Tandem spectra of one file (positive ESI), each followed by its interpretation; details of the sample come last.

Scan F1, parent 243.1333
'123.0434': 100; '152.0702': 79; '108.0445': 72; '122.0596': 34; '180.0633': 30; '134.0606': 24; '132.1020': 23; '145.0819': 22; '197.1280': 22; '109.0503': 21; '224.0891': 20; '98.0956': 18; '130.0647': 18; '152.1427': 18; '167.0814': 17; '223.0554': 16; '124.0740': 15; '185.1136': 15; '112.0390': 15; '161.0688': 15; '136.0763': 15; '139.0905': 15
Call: Best ion formula, uncertain: C11H19N2O4+. Observed at 0.8 min.
Peak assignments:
98.0956 C6H12N+
108.0445 C6H6NO+
112.0390 C5H6NO2+
122.0596 C7H8NO+
123.0434 C7H7O2+
130.0647 C9H8N+
132.1020 C6H14NO2+
134.0606 C8H8NO+
136.0763 C8H10NO+
152.0702 C8H10NO2+
152.1427 C10H18N+
167.0814 C8H11N2O2+
197.1280 C10H17N2O2+

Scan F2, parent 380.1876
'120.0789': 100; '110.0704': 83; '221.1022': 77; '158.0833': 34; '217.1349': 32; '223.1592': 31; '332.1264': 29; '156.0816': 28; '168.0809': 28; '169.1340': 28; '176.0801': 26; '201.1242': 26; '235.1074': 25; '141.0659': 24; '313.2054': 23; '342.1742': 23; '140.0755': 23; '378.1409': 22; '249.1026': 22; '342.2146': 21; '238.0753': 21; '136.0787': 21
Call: Fragments with one fitting formula: 169.1340 C9H17N2O+, 156.0816 C11H10N+, 110.0704 C5H8N3+. No formula scored well. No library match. Observed at 1.2 min.

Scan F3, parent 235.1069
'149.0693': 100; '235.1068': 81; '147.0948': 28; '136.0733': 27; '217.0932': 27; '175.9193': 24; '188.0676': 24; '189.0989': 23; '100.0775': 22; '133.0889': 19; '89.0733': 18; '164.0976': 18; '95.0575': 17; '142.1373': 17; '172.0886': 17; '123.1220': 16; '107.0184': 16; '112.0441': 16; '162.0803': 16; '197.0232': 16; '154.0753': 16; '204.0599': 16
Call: Best ion formula, uncertain: C12H15N2O3+. Some main peaks are unassigned, so the spectrum may be mixed. Observed at 1.7 min.

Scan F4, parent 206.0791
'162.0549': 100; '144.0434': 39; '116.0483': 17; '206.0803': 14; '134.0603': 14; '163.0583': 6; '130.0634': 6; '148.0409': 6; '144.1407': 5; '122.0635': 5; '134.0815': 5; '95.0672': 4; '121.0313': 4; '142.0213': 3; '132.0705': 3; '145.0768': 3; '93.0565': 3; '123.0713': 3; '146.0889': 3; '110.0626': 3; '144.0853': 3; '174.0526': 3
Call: Best ion formula, uncertain: C9H13NNaO3+. Observed at 2.0 min.

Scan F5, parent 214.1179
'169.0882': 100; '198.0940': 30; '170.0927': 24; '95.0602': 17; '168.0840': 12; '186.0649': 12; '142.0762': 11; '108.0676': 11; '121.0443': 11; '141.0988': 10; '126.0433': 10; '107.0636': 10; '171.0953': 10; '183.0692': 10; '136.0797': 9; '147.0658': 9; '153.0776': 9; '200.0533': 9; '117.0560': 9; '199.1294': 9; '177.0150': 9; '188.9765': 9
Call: Fragments with one fitting formula: 95.0602 C5H7N2+. No formula scored well. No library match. Observed at 2.4 min.

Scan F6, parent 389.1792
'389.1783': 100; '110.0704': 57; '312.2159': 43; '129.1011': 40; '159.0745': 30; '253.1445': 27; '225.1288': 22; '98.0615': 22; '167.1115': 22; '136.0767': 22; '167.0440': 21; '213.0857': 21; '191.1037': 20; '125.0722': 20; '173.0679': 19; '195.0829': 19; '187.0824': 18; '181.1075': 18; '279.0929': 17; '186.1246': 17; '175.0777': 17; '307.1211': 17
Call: Fragments with one fitting formula: 110.0704 C5H8N3+. No formula scored well. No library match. Observed at 2.7 min.

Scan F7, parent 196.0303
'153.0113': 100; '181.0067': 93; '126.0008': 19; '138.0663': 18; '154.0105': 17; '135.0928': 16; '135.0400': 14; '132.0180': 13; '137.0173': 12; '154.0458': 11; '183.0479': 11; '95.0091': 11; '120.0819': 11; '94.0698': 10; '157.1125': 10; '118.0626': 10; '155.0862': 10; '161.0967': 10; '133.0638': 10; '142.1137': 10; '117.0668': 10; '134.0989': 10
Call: No formula scored well. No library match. Observed at 2.7 min.

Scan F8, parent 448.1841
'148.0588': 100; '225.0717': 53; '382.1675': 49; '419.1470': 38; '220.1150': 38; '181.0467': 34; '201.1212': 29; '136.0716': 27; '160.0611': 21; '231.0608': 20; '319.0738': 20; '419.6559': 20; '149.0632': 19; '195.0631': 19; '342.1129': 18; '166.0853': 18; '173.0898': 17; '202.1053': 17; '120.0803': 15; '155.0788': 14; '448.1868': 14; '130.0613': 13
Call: Fragments with one fitting formula: 120.0803 C8H10N+. No formula scored well. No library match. Observed at 2.9 min.

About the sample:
Listed for the study as a whole: Homo sapiens, Rattus norvegicus
Instrument: maXis
Preparation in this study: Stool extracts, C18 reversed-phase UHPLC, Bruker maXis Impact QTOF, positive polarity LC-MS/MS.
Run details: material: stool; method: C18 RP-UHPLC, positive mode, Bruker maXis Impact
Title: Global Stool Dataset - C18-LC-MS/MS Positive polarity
Tags: Stool
Repository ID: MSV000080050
